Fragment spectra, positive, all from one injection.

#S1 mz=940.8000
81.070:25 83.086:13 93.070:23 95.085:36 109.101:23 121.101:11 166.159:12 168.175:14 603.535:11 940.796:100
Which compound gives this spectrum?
Small ions: 168.175 C11H22N+, 166.159 C11H20N+, 121.101 C9H13+, 109.101 C8H13+, 95.085 C7H11+, 93.070 C7H9+, 83.086 C6H11+, 81.070 C6H9+. Eluted at 22.6 min.

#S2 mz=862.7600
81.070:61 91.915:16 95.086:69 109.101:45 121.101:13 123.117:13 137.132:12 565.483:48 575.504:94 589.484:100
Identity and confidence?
Small ions: 137.132 C10H17+, 123.117 C9H15+, 121.101 C9H13+, 109.101 C8H13+, 95.086 C7H11+, 81.070 C6H9+. Eluted at 22.7 min.

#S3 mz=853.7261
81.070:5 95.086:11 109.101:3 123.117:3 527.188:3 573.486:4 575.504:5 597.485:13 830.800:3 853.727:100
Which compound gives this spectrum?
Likely formula C53H98O6 ([M+Na]+, ion C53H98NaO6+). Likely class: Glycerolipids. This scan alone may not settle the call. Eluted at 22.2 min.
Fragment ions: 853.727 C53H98NaO6+ precursor; 597.485 C37H66NaO4+; 123.117 C9H15+; 109.101 C8H13+; 95.086 C7H11+; 81.070 C6H9+

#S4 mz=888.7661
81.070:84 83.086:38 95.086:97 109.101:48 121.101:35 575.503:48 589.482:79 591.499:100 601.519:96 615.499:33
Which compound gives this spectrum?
Ion formula probably C55H102NO7+. Eluted at 22.4 min.
Fragment ions: 615.499 C39H67O5+; 601.519 C39H69O4+; 591.499 C37H67O5+; 589.482 C37H65O5+; 575.503 C37H67O4+; 121.101 C9H13+; 109.101 C8H13+; 95.086 C7H11+; 83.086 C6H11+; 81.070 C6H9+

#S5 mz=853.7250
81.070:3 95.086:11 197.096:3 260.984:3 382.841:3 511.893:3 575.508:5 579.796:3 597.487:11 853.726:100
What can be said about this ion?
Likely formula C53H98O6 ([M+Na]+, ion C53H98NaO6+). Likely class: Glycerolipids. This scan alone may not settle the call. Eluted at 22.9 min.
Fragment ions: 853.726 C53H98NaO6+ precursor; 597.487 C37H66NaO4+; 197.096 C14H13O+; 95.086 C7H11+; 81.070 C6H9+

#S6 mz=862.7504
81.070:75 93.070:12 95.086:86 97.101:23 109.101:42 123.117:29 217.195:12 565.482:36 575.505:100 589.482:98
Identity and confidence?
Likely formula C53H96O7 ([M+NH4]+, ion C53H100NO7+). Likely class: Glycerolipids. Eluted at 22.5 min.
Fragment ions: 589.482 C37H65O5+; 575.505 C37H67O4+; 565.482 C35H65O5+; 217.195 C16H25+; 123.117 C9H15+; 109.101 C8H13+; 97.101 C7H13+; 95.086 C7H11+; 93.070 C7H9+; 81.070 C6H9+

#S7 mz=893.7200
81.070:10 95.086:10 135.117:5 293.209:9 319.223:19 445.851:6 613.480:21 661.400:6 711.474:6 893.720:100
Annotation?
Small ions: 135.117 C10H15+, 95.086 C7H11+, 81.070 C6H9+. Eluted at 22.3 min.

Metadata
Species: Fusarium culmorum
Instrument: Q-Exactive
Study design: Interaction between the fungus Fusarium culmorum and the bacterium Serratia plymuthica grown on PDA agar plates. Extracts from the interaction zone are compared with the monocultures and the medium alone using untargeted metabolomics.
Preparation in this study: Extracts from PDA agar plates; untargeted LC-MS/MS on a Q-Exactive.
Sample metadata: medium: PDA agar; treatment: monoculture
Dataset: Fusarium - Serratia Interaction
Repository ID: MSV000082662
